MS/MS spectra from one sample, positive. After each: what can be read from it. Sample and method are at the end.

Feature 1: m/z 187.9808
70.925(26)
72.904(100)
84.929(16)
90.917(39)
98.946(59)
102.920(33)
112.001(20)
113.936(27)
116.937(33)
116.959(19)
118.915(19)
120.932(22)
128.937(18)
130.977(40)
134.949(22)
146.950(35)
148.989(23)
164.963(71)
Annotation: Likely inorganic or metal-containing ion. Estimated probability 0.80. Retention 569 s.

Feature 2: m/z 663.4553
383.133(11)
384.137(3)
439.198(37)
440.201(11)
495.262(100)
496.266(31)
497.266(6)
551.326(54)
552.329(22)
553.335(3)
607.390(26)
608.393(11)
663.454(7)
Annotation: Ion formula C42H64O4P+; adduct and structure open. This scan alone may not settle the call. Retention 502 s.

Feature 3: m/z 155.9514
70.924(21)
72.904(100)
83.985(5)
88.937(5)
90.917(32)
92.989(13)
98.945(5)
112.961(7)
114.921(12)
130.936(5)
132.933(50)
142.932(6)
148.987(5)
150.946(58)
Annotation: Likely inorganic or metal-containing ion. Estimated probability 0.80. Retention 567 s.

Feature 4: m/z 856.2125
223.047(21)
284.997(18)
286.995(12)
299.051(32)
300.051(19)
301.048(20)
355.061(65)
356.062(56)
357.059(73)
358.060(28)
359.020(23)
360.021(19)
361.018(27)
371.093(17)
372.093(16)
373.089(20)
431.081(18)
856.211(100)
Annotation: Best ion formula, uncertain: C42H40NaO18+. The selected precursor is its M+1 isotope peak. Estimated probability 0.83. Retention 455 s.

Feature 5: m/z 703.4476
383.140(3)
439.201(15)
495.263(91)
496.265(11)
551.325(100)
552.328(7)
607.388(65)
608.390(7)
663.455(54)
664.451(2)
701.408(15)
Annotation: Best ion formula, uncertain: C42H65NaO5P+. Estimated probability 0.87. Retention 507 s.
Peak formulas, by exact mass: 663.455 C42H64O4P+ loss of HNaO | 607.388 C36H57NaO4P+ loss of C6H8O | 551.325 C32H49NaO4P+ | 495.263 C28H41NaO4P+ | 439.201 C24H33NaO4P+

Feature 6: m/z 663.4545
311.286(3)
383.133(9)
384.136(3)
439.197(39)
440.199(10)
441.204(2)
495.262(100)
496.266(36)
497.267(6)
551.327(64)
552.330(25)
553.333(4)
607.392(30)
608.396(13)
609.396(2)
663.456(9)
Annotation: Ion formula C42H64O4P+; adduct and structure open. This scan alone may not settle the call. Retention 500 s.

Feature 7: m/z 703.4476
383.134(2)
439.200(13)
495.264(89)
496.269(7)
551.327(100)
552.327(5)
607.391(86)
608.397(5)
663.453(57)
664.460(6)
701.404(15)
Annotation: Best ion formula, uncertain: C42H65NaO5P+. Estimated probability 0.87. Retention 510 s.
Peak formulas, by exact mass: 439.200 C24H33NaO4P+

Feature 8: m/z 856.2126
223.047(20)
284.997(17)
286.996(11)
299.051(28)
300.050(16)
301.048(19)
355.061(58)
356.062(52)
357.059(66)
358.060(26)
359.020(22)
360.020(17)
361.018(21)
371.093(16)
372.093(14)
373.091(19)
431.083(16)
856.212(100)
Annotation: Best ion formula, uncertain: C42H40NaO18+. The selected precursor is its M+1 isotope peak. Estimated probability 0.83. Retention 456 s.

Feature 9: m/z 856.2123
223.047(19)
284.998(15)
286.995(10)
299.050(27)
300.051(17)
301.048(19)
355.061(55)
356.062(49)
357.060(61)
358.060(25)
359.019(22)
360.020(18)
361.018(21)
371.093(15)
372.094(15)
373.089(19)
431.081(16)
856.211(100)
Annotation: Best ion formula, uncertain: C42H40NaO18+. The selected precursor is its M+1 isotope peak. Estimated probability 0.83. Retention 453 s.

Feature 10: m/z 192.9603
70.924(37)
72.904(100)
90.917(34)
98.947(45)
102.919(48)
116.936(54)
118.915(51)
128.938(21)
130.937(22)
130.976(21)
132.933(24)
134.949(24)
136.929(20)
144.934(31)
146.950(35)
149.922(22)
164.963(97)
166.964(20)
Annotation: Likely inorganic or metal-containing ion. Estimated probability 0.80. Retention 568 s.

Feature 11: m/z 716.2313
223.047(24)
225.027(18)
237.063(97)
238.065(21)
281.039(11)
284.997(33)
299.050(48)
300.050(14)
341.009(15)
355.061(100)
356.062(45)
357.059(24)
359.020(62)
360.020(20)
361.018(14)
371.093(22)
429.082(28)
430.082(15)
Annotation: Candidate ion formulas, none certain: C33H38N3O15+ 0.23. Retention 453 s.

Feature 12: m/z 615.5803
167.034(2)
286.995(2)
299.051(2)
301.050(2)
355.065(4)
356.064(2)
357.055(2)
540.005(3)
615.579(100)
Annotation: Best ion formula, uncertain: C38H76N2NaO2+. This scan alone may not settle the call. Retention 536 s.

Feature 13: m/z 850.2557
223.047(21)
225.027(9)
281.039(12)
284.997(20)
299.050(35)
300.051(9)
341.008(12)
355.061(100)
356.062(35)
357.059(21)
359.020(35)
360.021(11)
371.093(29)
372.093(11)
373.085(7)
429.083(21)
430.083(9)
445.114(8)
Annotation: Best ion formula, uncertain: C42H44NO18+. Another ion of the same compound would help confirm this. Estimated probability 0.78. Retention 458 s.
Peak formulas, by exact mass: 445.114 C22H21O10+ | 429.083 C21H17O10+ | 223.047 C10H9NO5+•

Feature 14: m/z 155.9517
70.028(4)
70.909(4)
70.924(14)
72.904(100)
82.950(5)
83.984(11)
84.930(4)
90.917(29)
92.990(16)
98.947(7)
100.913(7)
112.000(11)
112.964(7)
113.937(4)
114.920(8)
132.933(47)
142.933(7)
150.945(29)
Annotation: Likely inorganic or metal-containing ion. Estimated probability 0.80. Retention 569 s.

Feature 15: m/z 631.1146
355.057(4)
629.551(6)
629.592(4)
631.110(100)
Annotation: Likely inorganic or metal-containing ion. This scan alone may not settle the call. Estimated probability 0.78. Retention 490 s.

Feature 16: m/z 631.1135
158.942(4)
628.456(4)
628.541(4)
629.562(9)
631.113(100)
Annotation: Likely inorganic or metal-containing ion. Estimated probability 0.80. Retention 492 s.

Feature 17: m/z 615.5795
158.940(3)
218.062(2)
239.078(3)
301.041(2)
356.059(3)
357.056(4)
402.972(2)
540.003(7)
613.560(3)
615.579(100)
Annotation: Best ion formula, uncertain: C38H76N2NaO2+. This scan alone may not settle the call. Retention 532 s.

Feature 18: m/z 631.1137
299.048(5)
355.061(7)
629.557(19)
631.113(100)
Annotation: Likely inorganic or metal-containing ion. This scan alone may not settle the call. Estimated probability 0.78. Retention 489 s.

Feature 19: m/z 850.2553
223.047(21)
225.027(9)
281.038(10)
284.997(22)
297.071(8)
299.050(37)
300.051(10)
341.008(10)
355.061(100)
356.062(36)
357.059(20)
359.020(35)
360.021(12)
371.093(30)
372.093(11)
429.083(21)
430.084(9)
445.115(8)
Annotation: Best ion formula, uncertain: C42H44NO18+. Another ion of the same compound would help confirm this. Estimated probability 0.81. Retention 453 s.
Peak formulas, by exact mass: 429.083 C21H17O10+ | 371.093 C23H15O5+ | 357.059 C18H13O8+ | 284.997 C6H7NO12+• | 223.047 C10H9NO5+•

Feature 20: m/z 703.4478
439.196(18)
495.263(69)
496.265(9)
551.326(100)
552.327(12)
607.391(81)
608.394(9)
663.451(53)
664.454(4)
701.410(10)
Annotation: Best ion formula, uncertain: C42H65NaO5P+. Estimated probability 0.87. Retention 509 s.
Peak formulas, by exact mass: 607.391 C38H56O4P+ loss of C4H9NaO | 551.326 C32H49NaO4P+ | 495.263 C28H41NaO4P+

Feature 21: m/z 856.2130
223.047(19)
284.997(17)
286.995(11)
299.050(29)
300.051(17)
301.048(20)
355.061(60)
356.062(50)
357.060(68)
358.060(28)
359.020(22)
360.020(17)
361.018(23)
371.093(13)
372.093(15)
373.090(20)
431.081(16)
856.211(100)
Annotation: Best ion formula, uncertain: C42H40NaO18+. The selected precursor is its M+1 isotope peak. Estimated probability 0.78. Retention 458 s.

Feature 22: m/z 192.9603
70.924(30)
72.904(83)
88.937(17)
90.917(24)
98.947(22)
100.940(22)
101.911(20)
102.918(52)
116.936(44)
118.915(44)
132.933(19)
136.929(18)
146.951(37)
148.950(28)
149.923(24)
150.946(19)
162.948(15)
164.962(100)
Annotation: Likely inorganic or metal-containing ion. Estimated probability 0.80. Retention 567 s.

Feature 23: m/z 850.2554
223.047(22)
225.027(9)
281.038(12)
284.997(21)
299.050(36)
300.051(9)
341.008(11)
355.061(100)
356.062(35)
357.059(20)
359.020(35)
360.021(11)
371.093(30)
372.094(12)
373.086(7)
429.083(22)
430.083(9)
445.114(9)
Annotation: Best ion formula, uncertain: C42H44NO18+. Another ion of the same compound would help confirm this. Estimated probability 0.81. Retention 456 s.
Peak formulas, by exact mass: 445.114 C22H21O10+ | 429.083 C21H17O10+ | 357.059 C18H13O8+ | 223.047 C10H9NO5+•

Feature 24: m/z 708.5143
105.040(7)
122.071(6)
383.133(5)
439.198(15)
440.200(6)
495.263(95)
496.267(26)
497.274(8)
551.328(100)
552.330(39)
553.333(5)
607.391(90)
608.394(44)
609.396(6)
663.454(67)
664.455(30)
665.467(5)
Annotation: Mass differences fit C2H7N to 663.454. Small ions: 122.071 C6H8N3+. Retention 499 s.

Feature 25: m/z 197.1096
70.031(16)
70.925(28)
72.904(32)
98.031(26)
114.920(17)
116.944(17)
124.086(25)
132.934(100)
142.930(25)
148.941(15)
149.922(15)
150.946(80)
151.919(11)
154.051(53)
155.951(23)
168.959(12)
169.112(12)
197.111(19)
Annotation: Likely inorganic or metal-containing ion. Estimated probability 0.80. Retention 566 s.

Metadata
Mass spectrometer: impact HD
Sample: run type: pooled QC
Project: Human Skin Microbiome Isolates
